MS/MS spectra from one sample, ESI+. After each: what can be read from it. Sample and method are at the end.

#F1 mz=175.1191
55.055, 2%
60.057, 52%
63.037, 1%
70.066, 100% C4H8N+
72.082, 94% C4H10N+
84.081, 1%
86.097, 2%
91.963, 3%
112.087, 7% C5H10N3+
114.103, 2%
115.087, 2%
116.071, 43% C5H10NO2+ (*CCCC(N)C(=O)O)
118.087, 41% C5H12NO2+ (*CCCC(N)C(=O)O)
127.086, 1%
129.019, 2%
129.102, 45%
130.098, 20% C5H12N3O+
132.959, 1%
157.109, 3%
158.093, 14% C6H12N3O2+
175.119, 58% precursor
Annotation?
Likely Arginine, NC(N)=NCCCC(N)C(=O)O (C6H14N4O2, [M+H]+). Class: Carboxylic acids and derivatives. (p = 0.83). Observed at 23 s.
Ranked candidates for C6H14N4O2 [M+H]+: Arginine, NC(N)=NCCCC(N)C(=O)O 0.83; none of these 0.17

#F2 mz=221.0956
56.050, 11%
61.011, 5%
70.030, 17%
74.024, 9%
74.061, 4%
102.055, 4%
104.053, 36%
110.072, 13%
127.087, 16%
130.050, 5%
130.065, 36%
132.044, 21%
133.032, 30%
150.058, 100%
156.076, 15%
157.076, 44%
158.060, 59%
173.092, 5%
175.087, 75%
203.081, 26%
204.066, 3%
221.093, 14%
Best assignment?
Best ion formula, uncertain: C8H17N2O3S+. This spectrum alone may not be enough to confirm it. Observed at 24 s.

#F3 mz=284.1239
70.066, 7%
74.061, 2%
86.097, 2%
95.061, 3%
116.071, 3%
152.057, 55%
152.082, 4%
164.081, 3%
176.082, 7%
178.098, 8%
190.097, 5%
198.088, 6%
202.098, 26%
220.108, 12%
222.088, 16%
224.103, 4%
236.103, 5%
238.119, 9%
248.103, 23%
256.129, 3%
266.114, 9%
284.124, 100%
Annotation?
Precursor loses H2O to 266.114, 2 H2O to 248.103, CH2O2 to 238.119, CH2O2 + H2O to 220.108. By mass alone: 164.081 C8H10N3O+, 152.082 C7H10N3O+, 95.061 C5H7N2+. Observed at 24 s.

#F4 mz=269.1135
60.045, 86% C2H6NO+
70.066, 4% C4H8N+
84.081, 7% C5H10N+
86.097, 5% C5H12N+
87.056, 5% C3H7N2O+
91.055, 3%
110.072, 55%
119.049, 8% C8H7O+
123.044, 15% C7H7O2+
136.062, 34%
136.076, 77% C8H10NO+
137.046, 6%
137.067, 26%
147.044, 8% C9H7O2+
156.077, 9%
165.055, 54% C9H9O3+
178.086, 7% C10H12NO2+
182.081, 100% C9H12NO3+
223.107, 28% C11H15N2O3+
223.156, 5%
251.102, 8% C12H15N2O4+
269.112, 29% precursor
What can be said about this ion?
Tentatively Ser-Tyr, NC(CO)C(=O)NC(Cc1ccc(O)cc1)C(=O)O or a related isomer (C12H16N2O5, [M+H]+). Class: Carboxylic acids and derivatives. (p = 0.56). Observed at 25 s.
Ranked candidates for C12H16N2O5 [M+H]+: Ser-Tyr, NC(CO)C(=O)NC(Cc1ccc(O)cc1)C(=O)O 0.56; none of these 0.44

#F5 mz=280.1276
70.066, 2%
72.082, 5% C4H10N+
74.024, 1%
84.081, 3%
86.097, 1%
87.056, 4%
103.055, 2%
116.035, 1%
118.087, 2%
120.081, 100% C8H10N+
130.086, 2%
133.061, 23% C4H9N2O3+
198.113, 2%
216.123, 6%
234.134, 2%
244.117, 5%
262.128, 13%
263.103, 8% C13H15N2O4+
280.131, 4% precursor
Which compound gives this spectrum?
Tentatively Phe-Asn, NC(=O)CC(NC(=O)C(N)Cc1ccccc1)C(=O)O or a related isomer (C13H17N3O4, [M+H]+). Class: Carboxylic acids and derivatives. (p = 0.70). Observed at 25 s.
Ranked candidates for C13H17N3O4 [M+H]+: Phe-Asn, NC(=O)CC(NC(=O)C(N)Cc1ccccc1)C(=O)O 0.70; none of these 0.30

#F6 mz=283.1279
56.050, 10% C3H6N+
58.066, 4%
70.066, 17% C4H8N+
74.061, 100% C3H8NO+
84.045, 3%
98.976, 2%
101.071, 3%
107.050, 2%
112.087, 4%
119.049, 3%
123.045, 6% C7H7O2+
134.096, 4% C9H12N+
136.062, 6%
136.076, 29% C8H10NO+
147.044, 3%
162.091, 3%
165.055, 26% C9H9O3+
166.098, 9%
182.081, 43% C9H12NO3+
192.102, 2%
237.122, 7%
265.127, 7%
Identity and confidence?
[M+H]+ of C13H18N2O5; probably Thr-Tyr, CC(O)C(N)C(=O)NC(Cc1ccc(O)cc1)C(=O)O or a near isomer. Class: Carboxylic acids and derivatives. (p = 0.75). Observed at 26 s.
Ranked candidates for C13H18N2O5 [M+H]+: Thr-Tyr, CC(O)C(N)C(=O)NC(Cc1ccc(O)cc1)C(=O)O 0.75; none of these 0.25

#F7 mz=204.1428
60.045, 85% C2H6NO+
69.071, 2%
84.045, 6% C4H6NO+
84.081, 2%
85.029, 6%
86.097, 91% C5H12N+
87.100, 100%
88.040, 4%
96.045, 4%
97.029, 7%
98.097, 2%
99.044, 3%
102.055, 3%
112.112, 5% C7H14N+
114.055, 4%
126.055, 4%
130.050, 3%
144.102, 2%
145.050, 3%
148.060, 2%
158.118, 34%
204.141, 4% precursor
What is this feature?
Likely formula C10H21NOS ([M+H]+, ion C10H22NOS+). (p = 0.73). Observed at 27 s.

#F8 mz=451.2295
60.057, 11%
70.066, 75% C4H8N+
71.050, 5% C4H7O+
72.082, 4% C4H10N+
84.081, 4% C5H10N+
86.097, 5% C5H12N+
112.087, 25% C5H10N3+
115.087, 4% C5H11N2O+
120.081, 23% C8H10N+
129.102, 4% C6H13N2O+
140.082, 7% C6H10N3O+
157.108, 8% C6H13N4O+
175.118, 5%
217.131, 6% C8H17N4O3+
259.156, 18% C14H19N4O+
295.128, 4%
304.176, 6%
305.160, 5%
322.189, 10% C15H24N5O3+
367.204, 5%
434.203, 9% C20H28N5O6+
451.229, 100% precursor
Annotation?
Likely formula C20H30N6O6 ([M+H]+, ion C20H31N6O6+). (p = 0.81). Observed at 32 s.
Ranked candidates for C20H30N6O6 [M+H]+: Arg-Phe-Glu, NC(N)=NCCCC(N)C(=O)NC(Cc1ccccc1)C(=O)NC(CCC(=O)O)C(=O)O 0.18; Arg-Glu-Phe, NC(N)=NCCCC(N)C(=O)NC(CCC(=O)O)C(=O)NC(Cc1ccccc1)C(=O)O 0.08; CC(C(=O)O)C(NC(=O)C(Cc1ccccc1)NC(=O)C(N)CCCN=C(N)N)C(=O)O (in silico) 0.03; none of these 0.71

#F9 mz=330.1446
69.034, 8% C4H5O+
70.066, 40% C4H8N+
72.082, 8% C4H10N+
84.081, 8% C5H10N+
86.097, 13% C5H12N+
97.029, 10% C5H5O2+
120.081, 32% C8H10N+
121.084, 8%
122.088, 8%
132.081, 17% C9H10N+
133.084, 10%
134.088, 7%
166.086, 10% C9H12NO2+
183.149, 9%
248.119, 6% C16H14N3+
264.123, 9% C14H18NO4+
266.128, 27% C16H16N3O+
292.118, 6%
294.123, 42% C17H16N3O2+
310.129, 7%
312.134, 100% C17H18N3O3+
330.146, 7% precursor
Identity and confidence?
Likely formula C17H19N3O4 ([M+H]+, ion C17H20N3O4+). (p = 0.80). Observed at 35 s.

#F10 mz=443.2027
70.066, 75% C4H8N+
71.069, 16%
72.082, 52% C4H10N+
107.049, 11% C7H7O+
121.065, 11% C8H9O+
136.076, 29% C8H10NO+
138.055, 10% C7H8NO2+
147.076, 35% C5H11N2O3+
148.080, 14%
150.091, 49% C9H12NO+
198.112, 10% C10H16NO3+
214.087, 11% C13H12NO2+
216.123, 19% C10H18NO4+
244.130, 55%
245.133, 55% C19H17+
260.092, 15%
281.149, 14%
359.160, 100% C19H23N2O5+
389.170, 14% C20H25N2O6+
407.181, 50% C20H27N2O7+
425.192, 26% C20H29N2O8+
443.200, 15% precursor
Identity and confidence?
Likely formula C20H30N2O9 ([M+H]+, ion C20H31N2O9+). (p = 0.77). Observed at 35 s.
Ranked candidates for C20H30N2O9 [M+H]+: CC(C)C(NC(=O)C(Cc1ccc(O)cc1)NCC(=O)C(O)C(O)C(O)CO)C(=O)O (in silico) 0.06; CC(C)C(NCC1(O)OCC(O)C(O)C1O)C(=O)NC(Cc1ccc(O)cc1)C(=O)O 0.04; none of these 0.90

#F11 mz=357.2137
69.071, 2%
70.066, 100% C4H8N+
72.082, 3%
84.045, 2%
84.082, 7% C5H10N+
86.097, 21% C5H12N+
98.060, 4%
126.055, 2%
126.092, 2%
129.102, 8% C6H13N2O+
130.050, 2%
141.102, 21% C7H13N2O+
147.076, 6% C5H11N2O3+
154.086, 3%
169.097, 21% C8H13N2O2+
183.150, 7% C10H19N2O+
187.107, 2%
199.107, 2%
211.144, 10% C11H19N2O2+
244.129, 47% C10H18N3O4+
282.181, 2%
357.213, 44% precursor
Best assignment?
Tentatively Ile-Pro-Gln, CCC(C)C(N)C(=O)N1CCCC1C(=O)NC(CCC(N)=O)C(=O)O or a related isomer (C16H28N4O5, [M+H]+). (p = 0.52). Observed at 37 s.
Ranked candidates for C16H28N4O5 [M+H]+: Leu-Pro-Gln, CC(C)CC(N)C(=O)N1CCCC1C(=O)NC(CCC(N)=O)C(=O)O 0.24; Ile-Pro-Gln, CCC(C)C(N)C(=O)N1CCCC1C(=O)NC(CCC(N)=O)C(=O)O 0.15; none of these 0.61

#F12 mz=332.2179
69.071, 4%
70.066, 6% C4H8N+
72.082, 36% C4H10N+
84.045, 4% C4H6NO+
86.097, 100% C5H12N+
90.056, 5% C3H8NO2+
102.056, 5% C4H8NO2+
110.072, 1%
120.066, 2%
130.050, 2%
185.165, 33% C10H21N2O+
197.129, 5% C10H17N2O2+
201.087, 1%
201.124, 3%
213.160, 24% C11H21N2O2+
215.139, 6% C10H19N2O3+
219.134, 3%
225.123, 1%
243.134, 5% C11H19N2O4+
314.206, 3%
332.218, 3% precursor
Best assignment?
Tentatively Leu-Val-Thr, CC(C)CC(N)C(=O)NC(C(=O)NC(C(=O)O)C(C)O)C(C)C or a related isomer (C15H29N3O5, [M+H]+). Class: Polypeptides. (p = 0.50). Observed at 40 s.
Ranked candidates for C15H29N3O5 [M+H]+: Leu-Val-Thr, CC(C)CC(N)C(=O)NC(C(=O)NC(C(=O)O)C(C)O)C(C)C 0.09; Val-Leu-Thr, CC(C)CC(NC(=O)C(N)C(C)C)C(=O)NC(C(=O)O)C(C)O 0.05; Ile-Val-Thr, CCC(C)C(N)C(=O)NC(C(=O)NC(C(=O)O)C(C)O)C(C)C 0.04; none of these 0.82

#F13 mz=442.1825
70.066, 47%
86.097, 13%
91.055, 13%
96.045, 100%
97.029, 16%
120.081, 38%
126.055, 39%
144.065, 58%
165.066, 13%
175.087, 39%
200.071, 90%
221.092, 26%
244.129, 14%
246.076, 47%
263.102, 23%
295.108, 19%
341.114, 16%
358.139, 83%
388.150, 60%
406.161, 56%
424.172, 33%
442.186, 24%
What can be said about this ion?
Ranked ion formulas (unconfirmed): C19H28N3O9+ 0.82. The first would be C19H27N3O9 as [M+H]+. If C19H28N3O9+: fragments: 424.172 C19H26N3O8+, 406.161 C19H24N3O7+, 388.150 C19H22N3O6+, 358.139 C18H20N3O5+, 341.114 C18H17N2O5+, 295.108 C17H15N2O3+, 263.102 C13H15N2O4+, 246.076 C13H12NO4+, 244.129 C10H18N3O4+, 221.092 C11H13N2O3+, 200.071 C12H10NO2+, 175.087 C10H11N2O+, 165.066 C8H9N2O2+, 144.065 C6H10NO3+, 126.055 C6H8NO2+, 120.081 C8H10N+, 97.029 C5H5O2+, 96.045 C5H6NO+, 91.055 C7H7+, 86.097 C5H12N+, 70.066 C4H8N+. Precursor loses H2O to 424.172, 2 H2O to 406.161, 3 H2O to 388.150. Observed at 41 s.

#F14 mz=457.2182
69.071, 10% C5H9+
70.066, 99% C4H8N+
71.069, 24%
86.097, 85% C5H12N+
96.045, 26% C5H6NO+
116.071, 15% C5H10NO2+
130.050, 16% C5H8NO3+
147.076, 47% C5H11N2O3+
148.080, 14%
164.107, 40% C10H14NO+
196.133, 16% C11H18NO2+
212.128, 17% C11H18NO3+
229.154, 23% C11H21N2O3+
230.139, 39% C11H20NO4+
244.129, 100%
245.132, 86% C19H17+
260.091, 15%
373.176, 72% C20H25N2O5+
403.186, 15% C21H27N2O6+
421.197, 47% C21H29N2O7+
439.207, 28% C21H31N2O8+
457.218, 13% precursor
Best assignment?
Likely formula C21H32N2O9 ([M+H]+, ion C21H33N2O9+). This scan alone may not settle the call. (p = 0.80). Observed at 43 s.

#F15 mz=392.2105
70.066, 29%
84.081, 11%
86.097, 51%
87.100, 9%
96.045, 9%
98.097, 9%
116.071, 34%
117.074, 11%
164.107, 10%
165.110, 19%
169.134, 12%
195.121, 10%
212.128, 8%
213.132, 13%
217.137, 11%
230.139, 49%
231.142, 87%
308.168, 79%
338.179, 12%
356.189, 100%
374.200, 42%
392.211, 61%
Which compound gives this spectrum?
Best ion formula, uncertain: C17H31N2O8+. The selected precursor is its M+1 isotope peak. Observed at 44 s.

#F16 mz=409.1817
70.066, 13% C4H8N+
72.082, 17% C4H10N+
81.034, 9% C5H5O+
84.045, 8% C4H6NO+
86.097, 34% C5H12N+
96.045, 52% C5H6NO+
120.081, 16% C8H10N+
122.060, 11% C7H8NO+
132.102, 9% C6H14NO2+
146.060, 39% C9H8NO+
150.055, 7% C8H8NO2+
166.050, 8% C8H8NO3+
166.086, 19% C9H12NO2+
188.071, 95% C11H10NO2+
205.097, 33% C11H13N2O2+
210.113, 7% C11H16NO3+
247.129, 10% C10H19N2O5+
279.134, 8% C14H19N2O4+
325.139, 100% C15H21N2O6+
355.151, 8% C16H23N2O7+
373.161, 25% C16H25N2O8+
391.167, 12%
Annotation?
Best ion formula, uncertain: C16H29N2O10+. (p = 0.59). Observed at 44 s.
Ranked candidates for C16H28N2O10 [M+H]+: N-(1-deoxyfructos-1-yl)-isoleucyl-aspartate, CCC(C)C(NCC1(O)OCC(O)C(O)C1O)C(=O)NC(CC(=O)O)C(=O)O 0.14; N-(1-deoxyfructos-1-yl)-valyl-glutamate, CC(C)C(NCC1(O)OCC(O)C(O)C1O)C(=O)NC(CCC(=O)O)C(=O)O 0.04; none of these 0.82

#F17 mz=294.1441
70.066, 3%
72.082, 2%
84.045, 3%
84.081, 2%
86.097, 5% C5H12N+
88.040, 1%
120.081, 100% C8H10N+
136.076, 3%
137.079, 2%
165.055, 1%
166.058, 2%
182.081, 1%
183.085, 2%
191.118, 34% C11H15N2O+
212.129, 1%
219.113, 12% C12H15N2O2+
223.107, 8% C11H15N2O3+
230.139, 4%
248.111, 2%
253.152, 1%
258.134, 3%
276.145, 5%
Best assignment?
[M+H]+ of C14H19N3O4; probably Phe-Ala-Gly, CC(NC(=O)C(N)Cc1ccccc1)C(=O)NCC(=O)O or a near isomer. Class: Polypeptides. (p = 0.75). Observed at 44 s.
Ranked candidates for C14H19N3O4 [M+H]+: Phe-Ala-Gly, CC(NC(=O)C(N)Cc1ccccc1)C(=O)NCC(=O)O 0.75; none of these 0.25

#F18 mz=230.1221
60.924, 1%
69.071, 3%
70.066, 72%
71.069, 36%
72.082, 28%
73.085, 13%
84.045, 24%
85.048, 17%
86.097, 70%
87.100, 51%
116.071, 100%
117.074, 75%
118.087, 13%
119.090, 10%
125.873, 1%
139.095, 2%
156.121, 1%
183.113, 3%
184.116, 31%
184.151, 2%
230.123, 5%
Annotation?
Likely formula C10H16N2O4 ([M+H]+, ion C10H17N2O4+). Class: Carboxylic acids and derivatives. The selected precursor is its M+1 isotope peak. (p = 0.90). Observed at 46 s.

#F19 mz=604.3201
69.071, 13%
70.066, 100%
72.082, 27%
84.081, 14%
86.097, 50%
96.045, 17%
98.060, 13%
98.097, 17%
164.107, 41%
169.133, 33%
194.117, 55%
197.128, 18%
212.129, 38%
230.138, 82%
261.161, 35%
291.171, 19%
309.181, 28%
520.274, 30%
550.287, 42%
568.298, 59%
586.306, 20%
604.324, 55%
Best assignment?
Precursor loses 2 H2O to 568.298. By mass alone: 98.097 C6H12N+, 98.060 C5H8NO+, 96.045 C5H6NO+, 86.097 C5H12N+, 84.081 C5H10N+, 70.066 C4H8N+, 69.071 C5H9+. Commonly read as 86.097 (leucine or isoleucine immonium), 70.066 (proline immonium), though other structures fit. Observed at 47 s.

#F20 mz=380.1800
55.055, 1%
70.066, 8% C4H8N+
72.082, 49% C4H10N+
84.045, 1%
84.081, 2%
86.097, 16% C5H12N+
88.040, 2%
101.071, 2%
110.072, 1%
120.081, 100% C8H10N+
129.103, 2%
133.061, 2%
140.082, 1%
167.081, 1%
175.119, 1%
219.149, 31% C13H19N2O+
229.118, 1%
233.113, 4%
247.144, 22% C14H19N2O2+
255.145, 2%
272.171, 2%
380.184, 4% precursor
What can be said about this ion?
Tentatively Val-Phe-Asp, CC(C)C(N)C(=O)NC(Cc1ccccc1)C(=O)NC(CC(=O)O)C(=O)O or a related isomer (C18H25N3O6, [M+H]+). Class: Polypeptides. (p = 0.63). Observed at 48 s.
Ranked candidates for C18H25N3O6 [M+H]+: Val-Phe-Asp, CC(C)C(N)C(=O)NC(Cc1ccccc1)C(=O)NC(CC(=O)O)C(=O)O 0.63; none of these 0.37

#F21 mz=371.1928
69.071, 3%
70.066, 39% C4H8N+
72.082, 4%
84.045, 65% C4H6NO+
84.081, 5% C5H10N+
86.097, 44% C5H12N+
101.071, 15% C4H9N2O+
102.056, 10% C4H8NO2+
129.066, 17% C5H9N2O2+
129.102, 2%
130.050, 89% C5H8NO3+
141.102, 6% C7H13N2O+
147.076, 100% C5H11N2O3+
169.098, 6% C8H13N2O2+
183.149, 3%
187.108, 9% C8H15N2O3+
197.128, 28% C10H17N2O2+
203.139, 3%
225.122, 4%
282.181, 2%
300.193, 2%
371.188, 6%
Annotation?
Likely formula C16H26N4O6 ([M+H]+, ion C16H27N4O6+). Class: Carboxylic acids and derivatives. (p = 0.80). Observed at 49 s.
Ranked candidates for C16H26N4O6 [M+H]+: CC(C)CC(NC(=O)C1CCC(=O)N1)C(=O)NC(CCC(N)=O)C(=O)O (in silico) 0.07; CCC(C)C(NC(=O)C1CCC(=O)N1)C(=O)NC(CCC(N)=O)C(=O)O (in silico) 0.05; none of these 0.88

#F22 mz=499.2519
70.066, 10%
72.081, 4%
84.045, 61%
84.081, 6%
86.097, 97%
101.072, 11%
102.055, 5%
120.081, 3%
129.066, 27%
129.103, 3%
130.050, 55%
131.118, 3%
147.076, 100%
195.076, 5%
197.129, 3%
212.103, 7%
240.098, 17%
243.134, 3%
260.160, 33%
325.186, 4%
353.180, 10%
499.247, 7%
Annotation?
Ranked ion formulas (unconfirmed): C21H35N6O8+ 0.08. By mass alone: 147.076 C5H11N2O3+, 130.050 C5H8NO3+, 129.066 C5H9N2O2+, 101.072 C4H9N2O+, 86.097 C5H12N+, 84.081 C5H10N+, 84.045 C4H6NO+. Commonly read as 86.097 (leucine or isoleucine immonium), 84.045 (glutamate or glutamine fragment), though other structures fit. Observed at 49 s.

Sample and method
Source: Solanum tuberosum
MS platform: Orbitrap
Run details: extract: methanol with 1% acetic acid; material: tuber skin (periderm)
